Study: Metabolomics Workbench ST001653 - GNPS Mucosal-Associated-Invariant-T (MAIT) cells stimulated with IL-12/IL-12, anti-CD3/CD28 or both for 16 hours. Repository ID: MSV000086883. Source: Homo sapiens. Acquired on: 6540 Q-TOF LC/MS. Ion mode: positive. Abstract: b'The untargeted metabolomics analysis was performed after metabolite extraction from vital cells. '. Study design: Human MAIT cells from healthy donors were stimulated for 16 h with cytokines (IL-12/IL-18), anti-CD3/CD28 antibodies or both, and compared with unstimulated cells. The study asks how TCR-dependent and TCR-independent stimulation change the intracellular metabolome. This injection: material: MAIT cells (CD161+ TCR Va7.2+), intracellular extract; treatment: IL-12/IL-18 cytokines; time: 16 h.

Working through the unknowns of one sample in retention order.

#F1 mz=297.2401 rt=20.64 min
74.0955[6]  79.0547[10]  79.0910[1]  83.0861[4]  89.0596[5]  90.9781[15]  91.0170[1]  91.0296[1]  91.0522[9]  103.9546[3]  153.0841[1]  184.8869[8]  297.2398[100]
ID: By mass alone: 89.0596 C4H9O2+, 83.0861 C6H11+, 79.0547 C6H7+, 74.0955 C4H12N+.

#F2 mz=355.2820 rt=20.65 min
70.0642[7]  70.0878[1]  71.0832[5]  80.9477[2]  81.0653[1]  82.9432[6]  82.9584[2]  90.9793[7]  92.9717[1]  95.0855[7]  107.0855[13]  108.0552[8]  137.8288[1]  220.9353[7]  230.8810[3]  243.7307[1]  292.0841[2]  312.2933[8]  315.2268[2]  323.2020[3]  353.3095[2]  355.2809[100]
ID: By mass alone: 108.0552 C5H6N3+, 107.0855 C8H11+, 95.0855 C7H11+, 70.0642 C4H8N+.

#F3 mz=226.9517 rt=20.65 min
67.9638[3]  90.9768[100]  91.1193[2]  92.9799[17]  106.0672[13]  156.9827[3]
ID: Likely inorganic or metal-containing ion.

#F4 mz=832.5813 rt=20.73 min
60.0797[7]  86.0739[3]  90.9776[4]  91.0540[7][C7H7+]  113.1325[4][C8H17+]  130.9931[3]  146.9813[5][C2H5NaO4P+]  184.0730[8]  226.9449[7]  249.2584[4][C18H33+]  433.2427[3]  573.1276[5]  649.5201[4][C43H69O4+ loss of C3H15NNaO4P]  650.5272[6]  747.4955[11]  752.5670[6]  773.5106[8][C43H75NaO8P+ loss of C3H9N]  773.5857[4]  774.5063[9][C42H74NNaO8P+ loss of C4H10]  775.5181[4]  812.8512[4]  832.5806[100][precursor]
ID: Ion formula probably C46H84NNaO8P+.

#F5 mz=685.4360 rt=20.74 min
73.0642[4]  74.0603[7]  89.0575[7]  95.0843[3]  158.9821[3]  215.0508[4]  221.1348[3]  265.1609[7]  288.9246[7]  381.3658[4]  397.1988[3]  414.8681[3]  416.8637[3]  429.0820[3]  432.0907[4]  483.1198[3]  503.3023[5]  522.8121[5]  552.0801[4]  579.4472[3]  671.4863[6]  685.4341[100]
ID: Ion formula probably C42H63NaO4P+. Another ion of the same compound would help confirm this.

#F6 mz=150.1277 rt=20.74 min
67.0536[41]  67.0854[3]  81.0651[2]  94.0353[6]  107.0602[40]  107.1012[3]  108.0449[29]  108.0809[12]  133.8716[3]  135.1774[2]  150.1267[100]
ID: Ion formula C10H16N+; adduct and structure open.

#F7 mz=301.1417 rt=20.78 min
67.0546[57][C5H7+]  71.0849[34][C5H11+]  79.0543[77][C6H7+]  85.0646[100][C5H9O+]  89.0601[51]  89.0811[12]  91.0542[79][C7H7+]  91.0852[5]  91.1091[3]  93.0714[21]  110.0969[97]  110.1485[3]  113.0602[19][C6H9O2+ loss of C10H13NaO2]  131.0850[15][C10H11+ loss of C6H11NaO4]  131.8861[2]  143.0818[22]  146.9996[6]  198.1160[41]  200.8765[13]  202.7952[8]  241.1042[24]  263.1833[18]
ID: Ion formula probably C16H22NaO4+. A better scan would help confirm this.
Ranked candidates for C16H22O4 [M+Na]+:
  diethyl 2-(1-phenylpropyl)propanedioate, CCOC(=O)C(C(=O)OCC)C(CC)c1ccccc1 (0.14)
  other (0.86)

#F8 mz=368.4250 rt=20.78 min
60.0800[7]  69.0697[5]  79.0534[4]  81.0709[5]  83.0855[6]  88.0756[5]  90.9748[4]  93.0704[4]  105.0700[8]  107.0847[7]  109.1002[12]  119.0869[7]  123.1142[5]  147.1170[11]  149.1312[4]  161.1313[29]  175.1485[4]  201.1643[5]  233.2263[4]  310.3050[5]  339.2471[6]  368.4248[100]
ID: Ion formula probably C25H54N+. A better scan would help confirm this.
